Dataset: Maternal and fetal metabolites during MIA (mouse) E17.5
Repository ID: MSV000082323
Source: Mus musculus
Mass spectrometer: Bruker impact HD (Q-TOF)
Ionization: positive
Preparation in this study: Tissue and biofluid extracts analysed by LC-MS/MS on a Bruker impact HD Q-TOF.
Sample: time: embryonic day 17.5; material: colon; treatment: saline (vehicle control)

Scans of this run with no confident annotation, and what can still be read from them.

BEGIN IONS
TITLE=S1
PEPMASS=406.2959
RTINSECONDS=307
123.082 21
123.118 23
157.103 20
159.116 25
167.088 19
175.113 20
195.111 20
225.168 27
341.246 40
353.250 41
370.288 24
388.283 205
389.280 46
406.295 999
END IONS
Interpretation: Ion formula probably C24H40NO4+.

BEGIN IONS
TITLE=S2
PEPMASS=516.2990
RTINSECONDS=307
126.022 540 C2H8NO3S+
151.111 70 C10H15O+
159.118 173 C12H15+
175.108 80
208.031 71
208.066 83
302.151 78
337.256 180 C21H37OS+
355.260 134
462.267 243
480.278 999 C26H42NO5S+
481.276 150
498.296 163
516.302 105 C26H46NO7S+ precursor
END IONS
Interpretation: Ion formula C26H46NO7S+; adduct and structure open. A better scan would help confirm this.
Chance of each structure for C26H45NO7S [M+H]+: 9% taurohyocholic acid, CC(CCC(=O)NCCS(=O)(=O)O)C1CCC2C3C(O)C(O)C4CC(O)CCC4(C)C3CCC12C; 4% CC(CCC(=O)NCCS(=O)(=O)O)C1CCC2C3(O)CCC4CC(O)CCC4(C)C3CC(O)C12C; 87% something else

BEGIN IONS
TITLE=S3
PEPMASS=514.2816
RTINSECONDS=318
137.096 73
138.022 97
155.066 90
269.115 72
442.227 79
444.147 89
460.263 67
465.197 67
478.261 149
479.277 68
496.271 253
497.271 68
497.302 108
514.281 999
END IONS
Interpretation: Mass differences fit H2O to 496.271, 2 H2O to 478.261.

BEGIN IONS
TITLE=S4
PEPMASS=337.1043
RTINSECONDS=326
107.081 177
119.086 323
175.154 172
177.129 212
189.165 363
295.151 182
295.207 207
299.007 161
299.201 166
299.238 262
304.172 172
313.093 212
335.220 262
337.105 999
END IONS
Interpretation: Ion formula probably C18H18NaO5+. A better scan would help confirm this. Much of the strong signal is not assigned to this ion.

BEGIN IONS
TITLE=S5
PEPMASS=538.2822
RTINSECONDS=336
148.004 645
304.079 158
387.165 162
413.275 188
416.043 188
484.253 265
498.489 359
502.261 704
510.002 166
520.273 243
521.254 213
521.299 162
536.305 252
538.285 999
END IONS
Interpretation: Ion C26H45NNaO7S+, likely [M+Na]+ of C26H45NO7S; structure open.

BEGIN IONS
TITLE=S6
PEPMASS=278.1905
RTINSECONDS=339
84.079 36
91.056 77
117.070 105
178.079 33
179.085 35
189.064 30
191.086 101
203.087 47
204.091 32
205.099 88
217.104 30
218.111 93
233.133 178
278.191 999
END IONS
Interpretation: Ion formula C20H24N+; adduct and structure open. A better scan would help confirm this.

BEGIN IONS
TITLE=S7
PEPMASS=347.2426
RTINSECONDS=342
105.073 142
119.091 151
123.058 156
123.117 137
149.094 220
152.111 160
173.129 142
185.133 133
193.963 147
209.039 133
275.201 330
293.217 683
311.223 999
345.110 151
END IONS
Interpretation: Ion formula probably C18H35O6+. Much of the strong signal is not assigned to this ion.

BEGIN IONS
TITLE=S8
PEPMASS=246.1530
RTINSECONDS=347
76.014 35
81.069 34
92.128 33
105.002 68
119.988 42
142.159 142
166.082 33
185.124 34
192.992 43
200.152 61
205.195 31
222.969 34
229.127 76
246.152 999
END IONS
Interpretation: Ion formula probably C12H24NO2S+.

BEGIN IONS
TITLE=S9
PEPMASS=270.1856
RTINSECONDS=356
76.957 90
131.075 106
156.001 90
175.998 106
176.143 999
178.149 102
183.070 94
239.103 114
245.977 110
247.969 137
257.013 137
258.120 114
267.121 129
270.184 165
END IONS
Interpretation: Ion C18H24NO+, likely [M+H]+ of C18H23NO; structure open.

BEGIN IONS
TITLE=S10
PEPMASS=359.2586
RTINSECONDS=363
145.102 33
171.118 36
173.132 34
187.148 31
199.147 68
213.130 56
219.136 42
231.137 68
239.176 65
281.225 126
323.240 116
341.248 999 C23H33O2+
342.251 142
359.258 375 C23H35O3+ precursor
END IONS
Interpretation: Ion C23H35O3+, likely [M+H]+ of C23H34O3; structure open. A better scan would help confirm this.

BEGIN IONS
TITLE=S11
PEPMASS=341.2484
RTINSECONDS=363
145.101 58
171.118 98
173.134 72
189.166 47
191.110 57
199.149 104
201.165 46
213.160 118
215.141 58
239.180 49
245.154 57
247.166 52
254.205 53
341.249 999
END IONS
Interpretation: Ion formula probably C23H33O2+.

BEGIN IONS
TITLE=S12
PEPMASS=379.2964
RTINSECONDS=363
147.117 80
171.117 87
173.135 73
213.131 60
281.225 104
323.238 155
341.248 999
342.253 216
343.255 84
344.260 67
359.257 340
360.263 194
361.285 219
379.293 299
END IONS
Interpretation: Ion formula probably C22H39N2O3+. A better scan would help confirm this. Much of the strong signal is not assigned to this ion.

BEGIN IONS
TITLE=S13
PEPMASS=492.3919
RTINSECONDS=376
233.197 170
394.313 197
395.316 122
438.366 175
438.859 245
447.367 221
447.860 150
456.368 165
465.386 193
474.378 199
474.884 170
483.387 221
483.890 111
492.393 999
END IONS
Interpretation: Not annotated.

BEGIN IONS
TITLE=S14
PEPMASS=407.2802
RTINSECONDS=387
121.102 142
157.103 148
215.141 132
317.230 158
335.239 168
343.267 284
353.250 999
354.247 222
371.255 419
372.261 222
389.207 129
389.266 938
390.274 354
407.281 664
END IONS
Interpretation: Ion formula C24H39O5+; adduct and structure open.

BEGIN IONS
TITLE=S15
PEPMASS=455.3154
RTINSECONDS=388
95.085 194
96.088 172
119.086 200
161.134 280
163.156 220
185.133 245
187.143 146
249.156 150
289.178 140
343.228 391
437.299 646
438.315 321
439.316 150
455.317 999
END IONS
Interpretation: Ion formula probably C29H43O4+. A better scan would help confirm this.

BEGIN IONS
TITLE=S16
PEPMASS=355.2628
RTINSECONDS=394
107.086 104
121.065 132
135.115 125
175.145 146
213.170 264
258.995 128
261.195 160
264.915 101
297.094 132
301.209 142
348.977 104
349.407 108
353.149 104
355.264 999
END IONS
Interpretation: Ion formula C24H35O2+; adduct and structure open. A better scan would help confirm this.

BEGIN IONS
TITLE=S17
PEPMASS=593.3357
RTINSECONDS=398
164.071 114 C9H10NO2+
180.106 893
183.117 150 C14H15+
303.169 999
304.176 231
305.167 87 C20H21N2O+
343.165 101 C19H23N2O4+
344.180 152 C24H24O2+•
345.179 109 C14H25N4O6+
384.118 101
389.207 87
468.215 95 C25H30N3O6+
468.250 93 C26H34N3O5+
593.333 370 C33H45N4O6+ precursor
END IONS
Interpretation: Ion C33H45N4O6+, likely [M+H]+ of C33H44N4O6; structure open. Likely class: Tetrapyrroles and derivatives.
Chance of each structure for C33H44N4O6 [M+H]+: 47% Urobilinogen, CCC1=C(C)C(Cc2[nH]c(Cc3[nH]c(CC4NC(=O)C(C)=C4CC)c(C)c3CCC(=O)O)c(CCC(=O)O)c2C)NC1=O; 53% something else

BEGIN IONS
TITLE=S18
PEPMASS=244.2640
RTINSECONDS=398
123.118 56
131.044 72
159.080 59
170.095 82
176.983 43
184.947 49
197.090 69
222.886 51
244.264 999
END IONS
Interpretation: Ion formula probably C15H34NO+.

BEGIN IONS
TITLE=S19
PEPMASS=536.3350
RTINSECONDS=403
86.095 77
104.108 187 C5H14NO+
124.998 137
180.106 65
184.073 922 C9H12O4+•
185.077 173
411.196 63
500.302 82
512.550 66
518.326 999 C26H49NO7P+
519.330 236
533.345 87
534.314 290
536.338 678 C26H51NO8P+ precursor
END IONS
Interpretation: Ion C26H51NO8P+, likely [M+H]+ of C26H50NO8P; structure open. Likely class: Glycerophospholipids. A better scan would help confirm this.

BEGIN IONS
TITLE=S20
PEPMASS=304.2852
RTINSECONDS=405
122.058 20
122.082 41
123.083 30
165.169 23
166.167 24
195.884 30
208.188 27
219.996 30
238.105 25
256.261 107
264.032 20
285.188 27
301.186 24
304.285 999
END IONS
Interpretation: Ion formula probably C17H38NO3+. A better scan would help confirm this.

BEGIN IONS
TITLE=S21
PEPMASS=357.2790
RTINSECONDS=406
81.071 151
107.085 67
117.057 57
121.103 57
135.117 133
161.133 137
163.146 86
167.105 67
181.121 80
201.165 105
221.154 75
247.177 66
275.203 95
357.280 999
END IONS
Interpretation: Ion formula C24H37O2+; adduct and structure open.

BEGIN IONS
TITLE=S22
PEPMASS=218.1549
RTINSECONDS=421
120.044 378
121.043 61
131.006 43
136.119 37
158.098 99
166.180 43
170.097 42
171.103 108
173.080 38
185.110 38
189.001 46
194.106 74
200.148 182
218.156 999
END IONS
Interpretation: Ion formula probably C14H20NO+. A better scan would help confirm this.

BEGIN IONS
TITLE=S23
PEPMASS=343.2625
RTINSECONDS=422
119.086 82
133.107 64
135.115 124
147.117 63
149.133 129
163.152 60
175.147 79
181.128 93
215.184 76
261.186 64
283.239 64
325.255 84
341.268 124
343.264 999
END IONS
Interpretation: Ion formula C23H35O2+; adduct and structure open. A better scan would help confirm this.

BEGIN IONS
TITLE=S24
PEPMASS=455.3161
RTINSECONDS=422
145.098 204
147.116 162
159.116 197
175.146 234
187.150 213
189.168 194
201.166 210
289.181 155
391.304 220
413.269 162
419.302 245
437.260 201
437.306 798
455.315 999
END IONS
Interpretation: Ion formula C29H43O4+; adduct and structure open.

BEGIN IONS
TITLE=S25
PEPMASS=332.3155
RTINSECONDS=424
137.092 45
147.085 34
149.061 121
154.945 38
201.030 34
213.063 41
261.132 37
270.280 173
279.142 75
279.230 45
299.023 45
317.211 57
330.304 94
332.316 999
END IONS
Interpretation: Ion formula probably C19H42NO3+. A better scan would help confirm this.

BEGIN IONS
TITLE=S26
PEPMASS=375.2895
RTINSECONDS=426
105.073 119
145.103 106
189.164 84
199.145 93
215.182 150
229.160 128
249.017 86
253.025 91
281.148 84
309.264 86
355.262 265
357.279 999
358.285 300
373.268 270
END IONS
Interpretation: Ion formula C24H39O3+; adduct and structure open.

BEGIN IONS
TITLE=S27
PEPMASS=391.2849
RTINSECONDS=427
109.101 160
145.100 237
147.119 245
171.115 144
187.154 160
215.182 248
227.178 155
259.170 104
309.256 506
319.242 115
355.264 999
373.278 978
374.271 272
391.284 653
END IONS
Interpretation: Ion formula C24H39O4+; adduct and structure open.

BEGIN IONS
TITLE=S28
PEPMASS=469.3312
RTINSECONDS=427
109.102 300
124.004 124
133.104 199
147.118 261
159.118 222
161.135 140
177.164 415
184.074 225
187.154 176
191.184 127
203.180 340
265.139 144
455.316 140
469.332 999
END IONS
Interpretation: Small ions: 159.118 C12H15+, 147.118 C11H15+, 109.102 C8H13+.

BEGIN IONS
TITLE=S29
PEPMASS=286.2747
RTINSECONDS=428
86.061 16
100.077 27
148.113 22
216.139 24
268.265 769 C17H34NO+
269.268 148
286.274 999 C17H36NO2+ precursor
END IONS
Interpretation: Ion formula C17H36NO2+; adduct and structure open. A better scan would help confirm this.
Chance of each structure for C17H35NO2 [M+H]+: 8% 3-dehydro-15-methylhexadecasphinganine, CC(C)CCCCCCCCCCCC(=O)C(N)CO; 92% something else
